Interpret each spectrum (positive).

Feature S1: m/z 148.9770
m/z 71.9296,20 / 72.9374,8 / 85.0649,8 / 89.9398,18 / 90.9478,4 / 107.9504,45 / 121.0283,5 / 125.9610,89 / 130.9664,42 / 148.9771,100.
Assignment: Probably not a sample metabolite as such: iron adduct ion, FeC2H7NO3+. Confidence 0.97. Retention 320 s.

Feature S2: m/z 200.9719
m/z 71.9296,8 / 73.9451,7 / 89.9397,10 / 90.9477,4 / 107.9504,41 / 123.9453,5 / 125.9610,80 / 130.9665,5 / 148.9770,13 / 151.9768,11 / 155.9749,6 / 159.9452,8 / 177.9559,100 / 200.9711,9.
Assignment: Reads as inorganic or metal-containing ion. Confidence 0.80. Retention 318 s.

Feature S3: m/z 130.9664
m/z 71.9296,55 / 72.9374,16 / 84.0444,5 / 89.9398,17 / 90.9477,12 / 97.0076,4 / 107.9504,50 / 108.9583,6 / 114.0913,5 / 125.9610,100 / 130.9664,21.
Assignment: Reads as inorganic or metal-containing ion. Confidence 0.80. Retention 316 s.

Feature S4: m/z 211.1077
m/z 70.0654,43 <C4H8N+ (loss of C6H7NO3)> / 86.0601,9 <C4H8NO+ (loss of C6H7NO2)> / 98.0600,5 <C5H8NO+ (loss of C5H7NO2)> / 114.0549,19 <C5H8NO2+ (loss of C5H7NO)> / 211.1078,100 <precursor>.
Assignment: Tentatively Cyclic-Pro-hyp, O=C1C2CC(O)CN2C(=O)C2CCCN12 or a related isomer (C10H14N2O3, [M+H]+). Confidence 0.59. Retention 322 s.
Possible structures for C10H14N2O3 [M+H]+ (probability): 59% Cyclic-Pro-hyp, O=C1C2CC(O)CN2C(=O)C2CCCN12; 41% not listed

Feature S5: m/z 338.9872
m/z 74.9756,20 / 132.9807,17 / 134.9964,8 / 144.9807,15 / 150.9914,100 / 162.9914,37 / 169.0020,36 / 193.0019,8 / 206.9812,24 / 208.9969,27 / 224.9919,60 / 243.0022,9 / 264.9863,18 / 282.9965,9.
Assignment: Reads as metal adduct ion. Confidence 0.92. Retention 305 s.

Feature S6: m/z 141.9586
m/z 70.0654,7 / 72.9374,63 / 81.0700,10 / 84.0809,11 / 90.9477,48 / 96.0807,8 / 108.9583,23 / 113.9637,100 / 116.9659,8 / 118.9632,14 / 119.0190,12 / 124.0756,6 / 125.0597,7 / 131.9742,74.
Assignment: Reads as inorganic or metal-containing ion. Confidence 0.80. Retention 313 s.

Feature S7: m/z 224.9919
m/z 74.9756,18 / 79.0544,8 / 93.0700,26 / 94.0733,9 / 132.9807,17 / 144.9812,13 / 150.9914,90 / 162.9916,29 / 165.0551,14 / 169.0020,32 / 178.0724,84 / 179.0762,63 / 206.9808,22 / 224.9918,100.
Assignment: Precursor loses H2O to 206.9808, C2H2O3 to 150.9914. Retention 318 s.

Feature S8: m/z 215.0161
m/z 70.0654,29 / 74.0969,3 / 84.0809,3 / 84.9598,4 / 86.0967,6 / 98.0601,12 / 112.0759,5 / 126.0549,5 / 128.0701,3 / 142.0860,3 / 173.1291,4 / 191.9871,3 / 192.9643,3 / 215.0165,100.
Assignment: No confident match or formula. Retention 322 s.

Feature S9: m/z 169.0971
m/z 70.0654,89 <C4H8N+ pyrrolinium (proline/pyrrolidine immonium)> / 72.0446,9 <C3H6NO+ (loss of C5H7NO)> / 96.0808,5 <C6H10N+ (loss of C2H3NO2)> / 98.0601,14 <C5H8NO+ (loss of C3H5NO)> / 141.1022,9 <C7H13N2O+ (loss of CO)> / 169.0972,100 <precursor>.
Assignment: Likely Cyclo(-Ala-Pro), CC1N=C(O)C2CCCN2C1=O (C8H12N2O2, [M+H]+). Confidence 0.71. Retention 315 s.
Possible structures for C8H12N2O2 [M+H]+ (probability): 71% Cyclo(-Ala-Pro), CC1N=C(O)C2CCCN2C1=O; 29% not listed

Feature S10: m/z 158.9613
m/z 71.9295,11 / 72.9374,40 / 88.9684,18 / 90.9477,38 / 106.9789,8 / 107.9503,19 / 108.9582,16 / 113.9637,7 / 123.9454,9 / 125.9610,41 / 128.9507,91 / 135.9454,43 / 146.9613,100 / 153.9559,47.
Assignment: Reads as inorganic or metal-containing ion. Confidence 0.80. Retention 311 s.

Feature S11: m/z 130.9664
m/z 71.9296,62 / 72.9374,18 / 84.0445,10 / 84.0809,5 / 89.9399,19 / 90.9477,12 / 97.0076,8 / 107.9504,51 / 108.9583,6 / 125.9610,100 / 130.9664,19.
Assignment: Reads as inorganic or metal-containing ion. Confidence 0.80. Retention 295 s.

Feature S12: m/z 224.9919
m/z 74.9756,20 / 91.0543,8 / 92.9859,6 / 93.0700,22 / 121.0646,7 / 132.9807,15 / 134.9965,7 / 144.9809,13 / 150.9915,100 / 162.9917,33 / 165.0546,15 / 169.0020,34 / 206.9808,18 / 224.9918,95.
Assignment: Probably not a sample metabolite as such: calcium adduct ion, CaC4H9O8+. Confidence 0.57. Retention 309 s.

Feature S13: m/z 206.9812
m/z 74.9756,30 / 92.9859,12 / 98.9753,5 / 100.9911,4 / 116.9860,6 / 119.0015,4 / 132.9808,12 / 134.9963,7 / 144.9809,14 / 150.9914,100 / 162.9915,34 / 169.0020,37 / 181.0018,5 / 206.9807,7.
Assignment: Probably not a sample metabolite as such: calcium adduct ion, CaC4H7O7+. Confidence 0.95. Retention 316 s.

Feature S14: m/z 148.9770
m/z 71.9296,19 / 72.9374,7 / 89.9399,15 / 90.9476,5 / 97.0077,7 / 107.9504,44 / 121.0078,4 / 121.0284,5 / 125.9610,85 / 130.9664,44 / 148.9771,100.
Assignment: Probably not a sample metabolite as such: iron adduct ion, FeC2H7NO3+. Confidence 0.97. Retention 311 s.

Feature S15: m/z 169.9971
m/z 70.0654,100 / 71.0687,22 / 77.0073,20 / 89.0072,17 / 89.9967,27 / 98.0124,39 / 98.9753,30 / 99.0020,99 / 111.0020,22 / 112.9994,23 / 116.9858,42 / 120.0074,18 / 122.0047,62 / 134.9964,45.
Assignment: Unknown. Retention 307 s.

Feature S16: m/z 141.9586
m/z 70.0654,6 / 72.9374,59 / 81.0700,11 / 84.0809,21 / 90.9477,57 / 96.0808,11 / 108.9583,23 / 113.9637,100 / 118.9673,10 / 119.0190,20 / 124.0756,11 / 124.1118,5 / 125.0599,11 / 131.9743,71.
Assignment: Reads as inorganic or metal-containing ion. Confidence 0.80. Retention 294 s.

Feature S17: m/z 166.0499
m/z 95.0492,9 <C6H7O+ (loss of C2HNO2)> / 103.0542,1 / 107.0365,1 <C6H5NO+•> / 108.0442,2 <C6H6NO+ (loss of C2H2O2)> / 110.0601,11 <C6H8NO+ (loss of C2O2)> / 120.0808,10 / 122.0600,5 <C7H8NO+ (loss of CO2)> / 123.0441,5 <C7H7O2+ (loss of HNCO)> / 138.0550,5 <C7H8NO2+ (loss of CO)> / 141.0544,1 / 142.9669,2 / 148.0479,1 / 151.0265,6 <C7H5NO3+•> / 166.0499,100 <precursor>.
Assignment: Ion C8H8NO3+, likely [M+H]+ of C8H7NO3; structure open. Confidence 0.88. Retention 320 s.
Possible structures for C8H7NO3 [M+H]+ (probability): 46% Coixol, COc1ccc2nc(O)oc2c1; 11% 5-methoxy-3H-1,3-benzoxazol-2-one, COc1ccc2oc(=O)[nH]c2c1; 43% not listed

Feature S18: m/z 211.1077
m/z 70.0654,47 <C4H8N+ (loss of C6H7NO3)> / 86.0601,10 <C4H8NO+ (loss of C6H7NO2)> / 98.0601,5 <C5H8NO+ (loss of C5H7NO2)> / 114.0550,19 <C5H8NO2+ (loss of C5H7NO)> / 211.1078,100 <precursor>.
Assignment: Tentatively Cyclic-Pro-hyp, O=C1C2CC(O)CN2C(=O)C2CCCN12 or a related isomer (C10H14N2O3, [M+H]+). Confidence 0.54. Retention 304 s.
Possible structures for C10H14N2O3 [M+H]+ (probability): 54% Cyclic-Pro-hyp, O=C1C2CC(O)CN2C(=O)C2CCCN12; 6% C=CCC1C(=O)N2CCCC2C(=O)N1O; 40% not listed

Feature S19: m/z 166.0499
m/z 95.0491,10 <C6H7O+ (loss of C2HNO2)> / 107.0367,2 <C6H5NO+•> / 107.0493,1 <C7H7O+ (loss of CHNO2)> / 108.0443,2 <C6H6NO+ (loss of C2H2O2)> / 110.0601,10 <C6H8NO+ (loss of C2O2)> / 120.0808,11 / 122.0599,4 <C7H8NO+ (loss of CO2)> / 123.0440,4 <C7H7O2+ (loss of HNCO)> / 138.0549,5 <C7H8NO2+ (loss of CO)> / 138.0912,1 / 141.0544,1 / 142.9666,2 / 151.0264,6 <C7H5NO3+•> / 166.0499,100 <precursor>.
Assignment: Ion C8H8NO3+, likely [M+H]+ of C8H7NO3; structure open. Confidence 0.88. Retention 311 s.
Possible structures for C8H7NO3 [M+H]+ (probability): 46% Coixol, COc1ccc2nc(O)oc2c1; 11% 5-methoxy-3H-1,3-benzoxazol-2-one, COc1ccc2oc(=O)[nH]c2c1; 43% not listed

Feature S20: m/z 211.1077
m/z 70.0654,44 <C4H8N+ (loss of C6H7NO3)> / 86.0601,10 <C4H8NO+ (loss of C6H7NO2)> / 98.0600,5 <C5H8NO+ (loss of C5H7NO2)> / 114.0549,18 <C5H8NO2+ (loss of C5H7NO)> / 211.1077,100 <precursor>.
Assignment: Tentatively Cyclic-Pro-hyp, O=C1C2CC(O)CN2C(=O)C2CCCN12 or a related isomer (C10H14N2O3, [M+H]+). Confidence 0.54. Retention 313 s.
Possible structures for C10H14N2O3 [M+H]+ (probability): 54% Cyclic-Pro-hyp, O=C1C2CC(O)CN2C(=O)C2CCCN12; 6% C=CCC1C(=O)N2CCCC2C(=O)N1O; 40% not listed

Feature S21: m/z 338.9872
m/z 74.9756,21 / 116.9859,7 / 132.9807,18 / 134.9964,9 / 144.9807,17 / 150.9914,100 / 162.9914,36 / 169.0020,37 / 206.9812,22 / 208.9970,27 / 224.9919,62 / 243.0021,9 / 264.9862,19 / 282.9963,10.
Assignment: Reads as metal adduct ion. Confidence 0.92. Retention 314 s.

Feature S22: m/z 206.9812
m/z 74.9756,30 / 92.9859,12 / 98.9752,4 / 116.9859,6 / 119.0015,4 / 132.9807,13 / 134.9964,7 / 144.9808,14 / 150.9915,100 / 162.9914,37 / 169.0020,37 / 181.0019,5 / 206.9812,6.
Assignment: Probably not a sample metabolite as such: calcium adduct ion, CaC4H7O7+. Confidence 0.95. Retention 297 s.

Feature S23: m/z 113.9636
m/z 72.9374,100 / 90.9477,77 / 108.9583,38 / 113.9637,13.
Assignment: Probably not a sample metabolite as such: iron adduct ion, FeC2H4NO+. Confidence 0.97. Retention 319 s.

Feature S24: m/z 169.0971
m/z 70.0654,78 <C4H8N+ (loss of C4H5NO2)> / 72.0446,8 <C3H6NO+ (loss of C5H7NO)> / 96.0807,4 <C6H10N+ (loss of C2H3NO2)> / 98.0600,15 <C5H8NO+ (loss of C3H5NO)> / 99.0021,5 / 122.0048,4 / 141.1022,8 <C7H13N2O+ (loss of CO)> / 169.0972,100 <precursor>.
Assignment: [M+H]+ of C8H12N2O2; best candidate, uncertain: Cyclo(-Ala-Pro), CC1N=C(O)C2CCCN2C1=O. Likely class: Carboxylic acids and derivatives. Confidence 0.70. Retention 306 s.
Possible structures for C8H12N2O2 [M+H]+ (probability): 70% Cyclo(-Ala-Pro), CC1N=C(O)C2CCCN2C1=O; 30% not listed

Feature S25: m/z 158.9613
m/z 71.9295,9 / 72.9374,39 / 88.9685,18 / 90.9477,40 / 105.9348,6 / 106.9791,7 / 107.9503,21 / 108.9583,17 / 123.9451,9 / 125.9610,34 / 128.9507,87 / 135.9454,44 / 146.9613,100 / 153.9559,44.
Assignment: Reads as inorganic or metal-containing ion. Confidence 0.80. Retention 301 s.

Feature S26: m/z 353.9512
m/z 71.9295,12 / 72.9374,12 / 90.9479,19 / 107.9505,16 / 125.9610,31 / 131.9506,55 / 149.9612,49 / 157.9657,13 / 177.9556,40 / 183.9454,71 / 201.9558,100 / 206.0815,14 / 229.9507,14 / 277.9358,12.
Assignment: Reads as inorganic or metal-containing ion. Confidence 0.80. Retention 308 s.

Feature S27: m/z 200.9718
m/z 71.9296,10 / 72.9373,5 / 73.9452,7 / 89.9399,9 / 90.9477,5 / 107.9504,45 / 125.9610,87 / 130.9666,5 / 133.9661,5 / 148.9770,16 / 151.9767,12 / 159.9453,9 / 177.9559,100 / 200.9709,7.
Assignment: Reads as inorganic or metal-containing ion. Confidence 0.80. Retention 309 s.

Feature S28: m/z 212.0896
m/z 70.0654,34 <C4H8N+ (loss of C4H7NaO4)> / 71.0687,20 / 86.0602,10 <C4H8NO+ (loss of C4H7NaO3)> / 87.0443,6 <C4H7O2+ (loss of C4H8NNaO2)> / 87.0636,5 / 98.0600,8 <C5H8NO+ (loss of C3H7NaO3)> / 113.9640,4 / 114.0551,10 <C5H8NO2+ (loss of C3H7NaO2)> / 115.0583,9 / 126.0550,8 <C6H8NO2+ (loss of C2H7NaO2)> / 166.0840,93 <C7H13NNaO2+ (loss of CH2O2)> / 194.0804,9 / 212.0898,100 <precursor>.
Assignment: Ion C8H15NNaO4+, likely [M+Na]+ of C8H15NO4; structure open. Confidence 0.80. Retention 317 s.

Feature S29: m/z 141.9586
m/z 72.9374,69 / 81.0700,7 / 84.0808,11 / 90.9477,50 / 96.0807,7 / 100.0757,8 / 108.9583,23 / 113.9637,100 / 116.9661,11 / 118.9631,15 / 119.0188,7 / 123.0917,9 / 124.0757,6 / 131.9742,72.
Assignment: Reads as inorganic or metal-containing ion. Confidence 0.80. Retention 322 s.

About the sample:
Organism or sample type: Ampelomyces
Mass spectrometer: Q Exactive
This injection: extract: methanol-water (1:1); material: fungal Filtrate; method: Scherzo column, positive ESI, Q Exactive
Dataset: Tomato Endophyte Positive Mode
Accession: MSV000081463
